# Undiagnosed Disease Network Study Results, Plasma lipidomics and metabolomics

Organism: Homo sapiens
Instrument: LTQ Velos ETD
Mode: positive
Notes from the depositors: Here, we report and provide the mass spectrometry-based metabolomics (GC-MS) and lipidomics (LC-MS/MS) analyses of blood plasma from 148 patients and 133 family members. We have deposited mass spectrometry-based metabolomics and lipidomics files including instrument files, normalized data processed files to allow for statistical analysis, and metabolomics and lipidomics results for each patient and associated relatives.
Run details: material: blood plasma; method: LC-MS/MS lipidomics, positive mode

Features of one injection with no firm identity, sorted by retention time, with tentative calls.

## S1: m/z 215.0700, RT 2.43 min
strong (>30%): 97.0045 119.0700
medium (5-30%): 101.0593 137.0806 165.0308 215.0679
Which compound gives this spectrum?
Small ions: 137.0806 C5H13O4+, 119.0700 C5H11O3+.

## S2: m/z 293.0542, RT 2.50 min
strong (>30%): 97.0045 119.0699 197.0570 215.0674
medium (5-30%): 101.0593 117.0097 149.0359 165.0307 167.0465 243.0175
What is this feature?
Likely inorganic or metal-containing ion. This scan alone may not settle the call.

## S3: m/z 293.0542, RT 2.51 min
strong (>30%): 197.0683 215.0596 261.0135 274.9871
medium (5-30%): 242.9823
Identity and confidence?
Likely inorganic or metal-containing ion. This scan alone may not settle the call.

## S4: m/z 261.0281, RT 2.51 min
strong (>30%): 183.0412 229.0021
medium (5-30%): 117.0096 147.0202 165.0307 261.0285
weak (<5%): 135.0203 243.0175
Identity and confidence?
Likely metal adduct ion.

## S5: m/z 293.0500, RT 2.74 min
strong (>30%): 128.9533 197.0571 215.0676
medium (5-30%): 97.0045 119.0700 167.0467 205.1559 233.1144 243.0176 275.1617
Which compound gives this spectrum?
Small ions: 119.0700 C5H11O3+.

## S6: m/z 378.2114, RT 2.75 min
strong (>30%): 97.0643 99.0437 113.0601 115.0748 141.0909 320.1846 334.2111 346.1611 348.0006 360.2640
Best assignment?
Tentative composition C17H32NO8+. Another ion of the same compound would help confirm this.

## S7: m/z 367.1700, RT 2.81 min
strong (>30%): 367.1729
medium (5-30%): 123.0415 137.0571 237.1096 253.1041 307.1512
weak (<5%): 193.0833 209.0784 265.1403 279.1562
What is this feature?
Fragments: 307.1512 C15H24NaO5+, 237.1096 C11H18NaO4+, 137.0571 C6H10NaO2+, 123.0415 C5H8NaO2+. Ion C17H28NaO7+, likely [M+Na]+ of C17H28O7; structure open.

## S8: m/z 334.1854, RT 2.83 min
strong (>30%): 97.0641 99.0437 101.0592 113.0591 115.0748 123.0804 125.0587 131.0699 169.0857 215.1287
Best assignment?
Composition C15H28NO7+; not identified further. This scan alone may not settle the call.

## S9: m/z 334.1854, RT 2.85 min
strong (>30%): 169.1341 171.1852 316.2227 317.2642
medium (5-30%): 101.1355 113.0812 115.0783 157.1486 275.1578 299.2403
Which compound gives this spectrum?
Tentative composition C15H28NO7+. This scan alone may not settle the call.

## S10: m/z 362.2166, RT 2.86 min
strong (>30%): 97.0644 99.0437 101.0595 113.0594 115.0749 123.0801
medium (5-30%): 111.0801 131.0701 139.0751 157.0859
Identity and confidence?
Ion C17H32NO7+, likely [M+NH4]+ of C17H28O7; structure open. This scan alone may not settle the call.

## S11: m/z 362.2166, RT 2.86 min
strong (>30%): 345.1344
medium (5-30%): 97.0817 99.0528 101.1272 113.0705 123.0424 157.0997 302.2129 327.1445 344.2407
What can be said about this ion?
Tentative composition C17H32NO7+. This scan alone may not settle the call.

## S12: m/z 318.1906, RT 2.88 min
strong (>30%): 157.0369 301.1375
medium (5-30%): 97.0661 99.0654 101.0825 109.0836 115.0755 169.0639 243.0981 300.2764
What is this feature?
Composition C15H28NO6+; not identified further. This scan alone may not settle the call.

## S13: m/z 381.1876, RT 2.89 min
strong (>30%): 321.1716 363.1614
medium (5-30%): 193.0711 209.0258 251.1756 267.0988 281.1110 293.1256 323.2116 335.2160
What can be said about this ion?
Tentative composition C18H30NaO7+. This scan alone may not settle the call.

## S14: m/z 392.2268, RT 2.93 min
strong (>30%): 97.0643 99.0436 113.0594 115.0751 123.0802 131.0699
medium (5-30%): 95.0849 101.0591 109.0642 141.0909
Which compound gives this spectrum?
Peaks explained: 115.0751 C6H11O2+, 113.0594 C6H9O2+, 99.0436 C5H7O2+, 97.0643 C6H9O+. Tentative composition C18H34NO8+.

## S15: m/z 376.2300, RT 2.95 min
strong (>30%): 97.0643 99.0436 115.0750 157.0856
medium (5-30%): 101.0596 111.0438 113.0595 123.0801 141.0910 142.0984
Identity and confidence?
Tentative composition C18H34NO7+. Another ion of the same compound would help confirm this.

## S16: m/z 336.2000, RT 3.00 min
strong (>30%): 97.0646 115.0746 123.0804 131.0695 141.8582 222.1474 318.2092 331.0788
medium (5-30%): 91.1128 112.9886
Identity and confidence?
Composition C15H30NO7+; not identified further. Another ion of the same compound would help confirm this.

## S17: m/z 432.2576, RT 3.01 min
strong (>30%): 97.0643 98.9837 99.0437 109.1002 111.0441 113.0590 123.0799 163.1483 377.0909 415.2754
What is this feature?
Main product ions: 163.1483 C12H19+, 123.0799 C8H11O+, 113.0590 C6H9O2+, 109.1002 C8H13+, 99.0437 C5H7O2+, 97.0643 C6H9O+. Tentative composition C21H38NO8+.

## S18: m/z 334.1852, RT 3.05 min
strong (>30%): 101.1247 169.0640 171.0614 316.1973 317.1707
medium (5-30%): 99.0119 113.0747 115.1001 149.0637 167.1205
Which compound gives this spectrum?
Composition C15H28NO7+; not identified further. This scan alone may not settle the call. Much of the strong signal is not assigned to this ion.

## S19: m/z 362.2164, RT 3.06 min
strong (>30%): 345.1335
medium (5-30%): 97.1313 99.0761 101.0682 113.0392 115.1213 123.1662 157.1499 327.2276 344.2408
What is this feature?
Composition C17H32NO7+; not identified further. This scan alone may not settle the call. Much of the strong signal is not assigned to this ion.

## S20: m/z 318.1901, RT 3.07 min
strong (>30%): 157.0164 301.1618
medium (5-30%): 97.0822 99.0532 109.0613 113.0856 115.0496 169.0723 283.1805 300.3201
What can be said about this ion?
Composition C15H28NO6+; not identified further. This scan alone may not settle the call.

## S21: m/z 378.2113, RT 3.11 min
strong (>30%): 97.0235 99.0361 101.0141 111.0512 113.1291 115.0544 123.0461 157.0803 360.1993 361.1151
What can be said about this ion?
Small ions: 115.0544 C9H7+.

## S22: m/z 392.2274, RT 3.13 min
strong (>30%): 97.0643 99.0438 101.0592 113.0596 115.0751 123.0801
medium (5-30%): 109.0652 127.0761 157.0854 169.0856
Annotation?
Tentative composition C18H34NO8+.

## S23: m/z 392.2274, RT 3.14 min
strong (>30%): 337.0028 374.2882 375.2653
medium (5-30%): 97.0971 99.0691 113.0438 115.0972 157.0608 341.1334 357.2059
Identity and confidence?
Small ions: 157.0608 C6H9N2O3+, 115.0972 C4H11N4+.

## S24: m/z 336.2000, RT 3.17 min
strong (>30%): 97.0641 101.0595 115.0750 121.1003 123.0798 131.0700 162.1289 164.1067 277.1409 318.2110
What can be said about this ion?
Tentative composition C15H30NO7+. Another ion of the same compound would help confirm this.

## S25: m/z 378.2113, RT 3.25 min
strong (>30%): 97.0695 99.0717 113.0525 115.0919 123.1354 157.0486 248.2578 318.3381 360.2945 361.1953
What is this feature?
Tentative composition C17H32NO8+. This scan alone may not settle the call. Much of the strong signal is not assigned to this ion.

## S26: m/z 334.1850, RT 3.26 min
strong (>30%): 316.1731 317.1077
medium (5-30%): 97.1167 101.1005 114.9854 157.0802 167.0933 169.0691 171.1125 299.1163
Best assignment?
Composition C15H28NO7+; not identified further. This scan alone may not settle the call.

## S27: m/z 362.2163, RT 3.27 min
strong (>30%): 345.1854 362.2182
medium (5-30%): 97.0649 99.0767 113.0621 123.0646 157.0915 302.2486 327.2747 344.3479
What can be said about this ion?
Composition C17H32NO7+; not identified further. This scan alone may not settle the call.

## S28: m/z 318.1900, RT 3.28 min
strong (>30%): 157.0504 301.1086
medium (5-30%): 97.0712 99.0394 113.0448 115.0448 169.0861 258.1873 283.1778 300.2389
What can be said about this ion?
Composition C15H28NO6+; not identified further. This scan alone may not settle the call. Much of the strong signal is not assigned to this ion.

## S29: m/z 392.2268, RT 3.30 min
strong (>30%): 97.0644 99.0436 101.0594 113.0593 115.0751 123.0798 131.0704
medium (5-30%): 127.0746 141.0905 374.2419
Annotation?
Peaks explained: 113.0593 C6H9O2+, 99.0436 C5H7O2+. Tentative composition C18H34NO8+.

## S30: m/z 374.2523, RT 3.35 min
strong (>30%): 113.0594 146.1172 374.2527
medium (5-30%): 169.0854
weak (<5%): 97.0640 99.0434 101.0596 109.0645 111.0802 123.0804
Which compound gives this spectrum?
Ranked ion formulas (unconfirmed): C19H36NO6+ 0.89. Under C19H36NO6+: main product ions: 169.0854 C9H13O3+, 146.1172 C7H16NO2+, 113.0594 C6H9O2+, 109.0645 C7H9O+, 101.0596 C5H9O2+, 97.0640 C6H9O+.

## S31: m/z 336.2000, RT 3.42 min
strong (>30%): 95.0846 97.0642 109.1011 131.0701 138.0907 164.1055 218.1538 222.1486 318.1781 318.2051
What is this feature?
Tentative composition C15H30NO7+. Another ion of the same compound would help confirm this.

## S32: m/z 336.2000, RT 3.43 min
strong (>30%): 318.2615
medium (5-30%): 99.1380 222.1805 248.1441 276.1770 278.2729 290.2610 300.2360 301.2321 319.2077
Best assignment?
Tentative composition C15H30NO7+. This scan alone may not settle the call.

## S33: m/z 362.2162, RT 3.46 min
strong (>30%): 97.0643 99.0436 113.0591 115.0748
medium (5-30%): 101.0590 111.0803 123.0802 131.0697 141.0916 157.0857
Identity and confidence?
Main product ions: 99.0436 C5H7O2+, 97.0643 C6H9O+. Ion C17H32NO7+, likely [M+NH4]+ of C17H28O7; structure open.

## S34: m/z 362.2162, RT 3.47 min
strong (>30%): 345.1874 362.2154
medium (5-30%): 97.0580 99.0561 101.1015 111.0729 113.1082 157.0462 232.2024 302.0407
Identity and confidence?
Composition C17H32NO7+; not identified further. This scan alone may not settle the call.
